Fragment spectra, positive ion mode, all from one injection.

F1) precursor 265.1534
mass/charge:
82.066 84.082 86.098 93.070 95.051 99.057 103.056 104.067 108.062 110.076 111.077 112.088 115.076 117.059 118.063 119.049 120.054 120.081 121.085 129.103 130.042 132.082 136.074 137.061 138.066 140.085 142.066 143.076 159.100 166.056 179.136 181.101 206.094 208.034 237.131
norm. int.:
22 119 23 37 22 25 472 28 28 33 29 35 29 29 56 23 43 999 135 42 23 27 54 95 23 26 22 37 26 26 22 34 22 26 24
Tentatively Phenylalanylvaline, CC(C)C(NC(=O)C(N)Cc1ccccc1)C(=O)O or a related isomer (C14H20N2O3, [M+H]+). Class: Carboxylic acids and derivatives. Estimated probability 0.63. Retention time: 2.7 min.
Assigned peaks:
120.081: C8H10N+
129.103: C6H13N2O+
137.061: C8H9O2+
Structure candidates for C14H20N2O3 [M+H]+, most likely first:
0.63 Phenylalanylvaline, CC(C)C(NC(=O)C(N)Cc1ccccc1)C(=O)O
0.37 something else

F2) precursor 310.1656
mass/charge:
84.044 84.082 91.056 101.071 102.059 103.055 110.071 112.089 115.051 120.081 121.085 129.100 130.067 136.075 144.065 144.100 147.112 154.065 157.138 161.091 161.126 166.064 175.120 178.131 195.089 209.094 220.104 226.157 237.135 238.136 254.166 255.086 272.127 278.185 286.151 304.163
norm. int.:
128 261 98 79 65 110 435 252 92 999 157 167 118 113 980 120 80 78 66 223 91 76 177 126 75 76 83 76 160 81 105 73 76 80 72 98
Fragments with one fitting formula: 161.091 C6H13N2O3+, 147.112 C6H15N2O2+, 144.065 C6H10NO3+, 120.081 C8H10N+, 103.055 C8H7+, 101.071 C4H9N2O+, 84.082 C5H10N+, 84.044 C4H6NO+. Possible markers: 120.081 (phenylalanine immonium), 84.082 (lysine or pipecolate immonium). Retention time: 2.8 min.

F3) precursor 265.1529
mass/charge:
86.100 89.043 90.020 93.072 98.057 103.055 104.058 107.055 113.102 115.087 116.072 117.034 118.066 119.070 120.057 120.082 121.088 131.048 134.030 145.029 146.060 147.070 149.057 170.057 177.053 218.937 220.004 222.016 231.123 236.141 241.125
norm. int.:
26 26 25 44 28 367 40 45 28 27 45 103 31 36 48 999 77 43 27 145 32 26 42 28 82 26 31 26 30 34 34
Tentatively Phenylalanylvaline, CC(C)C(NC(=O)C(N)Cc1ccccc1)C(=O)O or a related isomer (C14H20N2O3, [M+H]+). Class: Carboxylic acids and derivatives. Estimated probability 0.62. Retention time: 2.9 min.
Assigned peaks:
103.055: C8H7+
117.034: C8H5O+
120.082: C8H10N+
145.029: C9H5O2+
Structure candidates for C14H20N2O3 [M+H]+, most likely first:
0.62 Phenylalanylvaline, CC(C)C(NC(=O)C(N)Cc1ccccc1)C(=O)O
0.38 something else

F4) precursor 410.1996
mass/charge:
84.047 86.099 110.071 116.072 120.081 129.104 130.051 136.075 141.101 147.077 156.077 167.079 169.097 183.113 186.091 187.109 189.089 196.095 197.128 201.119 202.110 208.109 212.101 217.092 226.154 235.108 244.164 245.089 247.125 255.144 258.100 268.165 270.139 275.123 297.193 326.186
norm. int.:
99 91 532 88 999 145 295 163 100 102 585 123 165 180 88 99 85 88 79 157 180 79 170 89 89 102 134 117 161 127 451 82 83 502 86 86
Fragments with one fitting formula: 156.077 C6H10N3O2+, 130.051 C5H8NO3+, 120.081 C8H10N+, 116.072 C5H10NO2+, 110.071 C5H8N3+. Possible markers: 120.081 (phenylalanine immonium), 110.071 (histidine immonium). Retention time: 2.9 min.

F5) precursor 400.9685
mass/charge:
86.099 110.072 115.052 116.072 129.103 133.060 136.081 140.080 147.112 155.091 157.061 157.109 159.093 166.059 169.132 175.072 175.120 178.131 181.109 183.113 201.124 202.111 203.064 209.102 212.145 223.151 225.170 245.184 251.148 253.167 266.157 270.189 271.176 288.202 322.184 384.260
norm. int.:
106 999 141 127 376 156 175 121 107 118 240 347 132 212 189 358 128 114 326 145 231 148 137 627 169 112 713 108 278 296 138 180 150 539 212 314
Fragments with one fitting formula: 157.061 C6H9N2O3+, 147.112 C6H15N2O2+, 129.103 C6H13N2O+. Retention time: 2.9 min.

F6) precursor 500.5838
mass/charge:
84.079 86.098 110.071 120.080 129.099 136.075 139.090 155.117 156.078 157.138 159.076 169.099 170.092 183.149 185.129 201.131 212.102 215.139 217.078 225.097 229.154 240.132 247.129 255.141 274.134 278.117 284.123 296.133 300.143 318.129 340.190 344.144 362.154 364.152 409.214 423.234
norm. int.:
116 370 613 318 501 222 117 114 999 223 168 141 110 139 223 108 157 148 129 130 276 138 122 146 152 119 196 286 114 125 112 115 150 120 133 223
Fragments with one fitting formula: 110.071 C5H8N3+. Possible markers: 110.071 (histidine immonium). Retention time: 3.0 min.

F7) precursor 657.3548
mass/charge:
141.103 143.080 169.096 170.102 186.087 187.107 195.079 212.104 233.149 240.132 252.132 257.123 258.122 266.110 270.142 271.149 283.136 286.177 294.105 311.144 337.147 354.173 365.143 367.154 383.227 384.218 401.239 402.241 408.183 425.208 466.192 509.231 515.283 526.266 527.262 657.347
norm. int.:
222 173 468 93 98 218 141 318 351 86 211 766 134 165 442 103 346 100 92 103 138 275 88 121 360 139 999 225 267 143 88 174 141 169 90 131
Likely formula C28H48N8O10 ([M+H]+, ion C28H49N8O10+). Estimated probability 0.86. Retention time: 3.0 min.
Assigned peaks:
141.103: C7H13N2O+
169.096: C6H11N5O+•
186.087: C7H12N3O3+
195.079: C12H9N3+•
212.104: C9H14N3O3+
252.132: C7H18N5O5+
266.110: C7H16N5O6+
270.142: C7H20N5O6+
283.136: C7H19N6O6+
408.183: C13H26N7O8+
425.208: C21H31NO8+•
509.231: C17H33N8O10+

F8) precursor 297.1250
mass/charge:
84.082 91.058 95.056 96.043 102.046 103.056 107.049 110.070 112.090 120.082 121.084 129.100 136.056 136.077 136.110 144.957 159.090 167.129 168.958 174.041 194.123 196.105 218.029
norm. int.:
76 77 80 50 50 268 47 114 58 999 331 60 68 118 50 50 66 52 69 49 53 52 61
Ion formula C14H21N2O3S+; adduct and structure open. A better scan would help confirm this. Retention time: 3.1 min.

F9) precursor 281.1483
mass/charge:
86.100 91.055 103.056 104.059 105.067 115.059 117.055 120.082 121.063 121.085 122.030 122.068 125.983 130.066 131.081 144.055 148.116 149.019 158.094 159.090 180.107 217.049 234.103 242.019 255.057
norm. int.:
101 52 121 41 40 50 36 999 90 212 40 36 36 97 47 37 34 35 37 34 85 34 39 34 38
Likely formula C14H20N2O4 ([M+H]+, ion C14H21N2O4+). Class: Carboxylic acids and derivatives. Estimated probability 0.85. Retention time: 3.3 min.
Assigned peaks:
91.055: C7H7+
105.067: C3H9N2O2+
120.082: C8H10N+
130.066: C9H8N+
131.081: C5H11N2O2+

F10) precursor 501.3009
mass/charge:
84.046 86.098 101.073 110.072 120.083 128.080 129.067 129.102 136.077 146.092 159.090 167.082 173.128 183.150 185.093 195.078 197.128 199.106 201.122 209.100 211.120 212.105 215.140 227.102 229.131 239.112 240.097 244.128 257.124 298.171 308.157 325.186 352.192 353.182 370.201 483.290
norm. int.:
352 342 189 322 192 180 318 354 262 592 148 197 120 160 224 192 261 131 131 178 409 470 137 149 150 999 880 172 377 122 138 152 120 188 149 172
Likely formula C22H40N6O7 ([M+H]+, ion C22H41N6O7+). Class: Polypeptides. Estimated probability 0.87. Retention time: 3.3 min.
Assigned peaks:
110.072: C5H8N3+
129.067: C5H9N2O2+
129.102: C6H13N2O+
146.092: C5H12N3O2+
167.082: C8H11N2O2+
173.128: C8H17N2O2+
183.150: C10H19N2O+
185.093: C8H13N2O3+
195.078: C9H11N2O3+
199.106: C7H13N5O2+•
211.120: C9H15N4O2+
215.140: C10H19N2O3+
229.131: C9H17N4O3+
239.112: C9H19O7+
257.124: C10H17N4O4+
298.171: C9H24N5O6+
308.157: C10H22N5O6+
352.192: C20H24N4O2+•
353.182: C16H25N4O5+
483.290: C22H39N6O6+

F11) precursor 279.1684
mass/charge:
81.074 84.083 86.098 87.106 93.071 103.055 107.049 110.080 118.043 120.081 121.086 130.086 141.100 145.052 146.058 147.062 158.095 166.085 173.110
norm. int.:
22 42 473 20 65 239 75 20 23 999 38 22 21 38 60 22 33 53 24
Tentatively H-Leu-Phe-OH, CC(C)CC(N)C(=O)NC(Cc1ccccc1)C(=O)O or a related isomer (C15H22N2O3, [M+H]+). Class: Carboxylic acids and derivatives. A better scan would help confirm this. Estimated probability 0.55. Retention time: 3.3 min.
Assigned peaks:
103.055: C8H7+
107.049: C7H7O+
120.081: C8H10N+
Structure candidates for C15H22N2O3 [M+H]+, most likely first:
0.04 H-Phe-Leu-OH, CC(C)CC(NC(=O)C(N)Cc1ccccc1)C(=O)O
0.04 H-Leu-Phe-OH, CC(C)CC(N)C(=O)NC(Cc1ccccc1)C(=O)O
0.03 Phenylalanylisoleucine, CCC(C)C(NC(=O)C(N)Cc1ccccc1)C(=O)O
0.89 something else

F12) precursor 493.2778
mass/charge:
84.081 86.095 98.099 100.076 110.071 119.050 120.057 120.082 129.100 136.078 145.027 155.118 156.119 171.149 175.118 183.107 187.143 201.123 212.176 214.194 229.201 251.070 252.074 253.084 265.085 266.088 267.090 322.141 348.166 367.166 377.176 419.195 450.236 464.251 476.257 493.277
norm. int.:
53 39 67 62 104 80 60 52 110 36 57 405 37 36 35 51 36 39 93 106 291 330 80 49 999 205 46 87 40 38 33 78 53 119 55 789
Fragments with one fitting formula: 120.082 C8H10N+, 84.081 C5H10N+. Retention time: 3.3 min.

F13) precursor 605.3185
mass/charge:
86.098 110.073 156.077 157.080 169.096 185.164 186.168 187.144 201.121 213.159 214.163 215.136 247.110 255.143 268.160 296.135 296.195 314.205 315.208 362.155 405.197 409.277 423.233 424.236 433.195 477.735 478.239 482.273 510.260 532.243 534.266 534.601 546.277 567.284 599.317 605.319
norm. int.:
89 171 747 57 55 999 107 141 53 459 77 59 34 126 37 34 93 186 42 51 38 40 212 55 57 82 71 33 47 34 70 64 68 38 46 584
Fragments with one fitting formula: 156.077 C6H10N3O2+, 86.098 C5H12N+. Retention time: 3.4 min.

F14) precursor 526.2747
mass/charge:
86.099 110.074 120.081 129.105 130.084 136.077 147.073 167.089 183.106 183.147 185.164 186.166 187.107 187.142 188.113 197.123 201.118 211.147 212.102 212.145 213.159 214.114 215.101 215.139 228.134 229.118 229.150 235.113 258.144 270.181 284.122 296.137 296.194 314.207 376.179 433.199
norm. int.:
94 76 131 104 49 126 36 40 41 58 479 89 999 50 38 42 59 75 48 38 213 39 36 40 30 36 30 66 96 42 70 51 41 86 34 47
Fragments with one fitting formula: 136.077 C8H10NO+, 120.081 C8H10N+. Retention time: 3.4 min.

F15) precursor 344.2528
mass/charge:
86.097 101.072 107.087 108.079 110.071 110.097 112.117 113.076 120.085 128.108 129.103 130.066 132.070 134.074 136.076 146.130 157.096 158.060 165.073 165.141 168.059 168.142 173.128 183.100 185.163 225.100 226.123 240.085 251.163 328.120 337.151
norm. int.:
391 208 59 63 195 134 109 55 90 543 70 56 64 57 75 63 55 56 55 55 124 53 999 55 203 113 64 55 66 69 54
Likely formula C17H33N3O4 ([M+H]+, ion C17H34N3O4+). A better scan would help confirm this. Estimated probability 0.82. Retention time: 3.5 min.
Assigned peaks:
86.097: C5H12N+
101.072: C4H9N2O+
110.071: C5H8N3+
110.097: C7H12N+
128.108: C7H14NO+
129.103: C6H13N2O+
130.066: C9H8N+
136.076: C8H10NO+
158.060: C10H8NO+
173.128: C8H17N2O2+

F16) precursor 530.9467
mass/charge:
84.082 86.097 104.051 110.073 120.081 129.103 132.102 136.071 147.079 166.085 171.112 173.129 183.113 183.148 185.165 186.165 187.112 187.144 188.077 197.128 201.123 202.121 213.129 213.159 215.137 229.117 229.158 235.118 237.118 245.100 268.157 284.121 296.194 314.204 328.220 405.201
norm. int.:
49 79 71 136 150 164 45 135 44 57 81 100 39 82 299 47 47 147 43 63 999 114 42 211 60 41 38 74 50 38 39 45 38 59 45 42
Fragments with one fitting formula: 129.103 C6H13N2O+, 120.081 C8H10N+, 86.097 C5H12N+. Possible markers: 120.081 (phenylalanine immonium). Retention time: 3.6 min.

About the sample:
Source: Mus musculus
Mass spectrometer: maXis 4G
Material: stomach
Treatment: glycocholic acid gavage
Extract: methanol-water (7:3)
Study: Bile acids gavage experiment
MassIVE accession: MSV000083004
